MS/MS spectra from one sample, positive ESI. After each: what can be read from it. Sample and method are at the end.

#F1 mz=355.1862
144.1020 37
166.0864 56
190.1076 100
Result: Tentative composition C17H27N2O6+. Confidence 0.73.
Peaks:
m/z 144.1020 C7H14NO2+
m/z 166.0864 C9H12NO2+ (loss of C8H15NO4)
m/z 190.1076 C8H16NO4+ (loss of C9H11NO2)

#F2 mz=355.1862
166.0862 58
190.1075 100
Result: Tentative composition C17H27N2O6+. Confidence 0.51.
Peaks:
m/z 166.0862 C9H12NO2+ (loss of C8H15NO4)
m/z 190.1075 C8H16NO4+ (loss of C9H11NO2)

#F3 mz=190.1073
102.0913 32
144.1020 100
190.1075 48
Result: The ion is C8H16NO4+. A better scan would help confirm this. Confidence 0.98.
Peaks:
m/z 102.0913 C5H12NO+ (loss of C3H4O3)
m/z 144.1020 C7H14NO2+ (loss of CH2O2)
m/z 190.1075 C8H16NO4+ (precursor)

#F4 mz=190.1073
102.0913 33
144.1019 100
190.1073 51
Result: The ion is C8H16NO4+. A better scan would help confirm this. Confidence 0.98.
Peaks:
m/z 102.0913 C5H12NO+ (loss of C3H4O3)
m/z 144.1019 C7H14NO2+ (loss of CH2O2)
m/z 190.1073 C8H16NO4+ (precursor)

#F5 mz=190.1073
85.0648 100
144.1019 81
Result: The ion is C8H16NO4+. A better scan would help confirm this. Confidence 0.98.
Peaks:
m/z 85.0648 C5H9O+ (loss of C3H7NO3)
m/z 144.1019 C7H14NO2+ (loss of CH2O2)

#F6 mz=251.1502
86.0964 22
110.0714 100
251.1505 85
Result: Tentative composition C12H19N4O2+. Likely class: Carboxylic acids and derivatives. Confidence 0.65.
Peaks:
m/z 86.0964 C5H12N+ (loss of C7H7N3O2)
m/z 110.0714 C5H8N3+ (loss of C7H11NO2)
m/z 251.1505 C12H19N4O2+ (precursor)

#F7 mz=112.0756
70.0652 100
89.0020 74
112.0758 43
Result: The ion is C6H10NO+. Confidence 0.99.
Peaks:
m/z 70.0652 C4H8N+ (loss of C2H2O)
m/z 112.0758 C6H10NO+ (precursor)

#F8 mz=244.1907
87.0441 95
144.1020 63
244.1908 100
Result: Likely formula C13H25NO3 ([M+H]+, ion C13H26NO3+). Confidence 0.89.
Peaks:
m/z 87.0441 C4H7O2+ (loss of C9H19NO)
m/z 144.1020 C7H14NO2+ (loss of C6H12O)
m/z 244.1908 C13H26NO3+ (precursor)
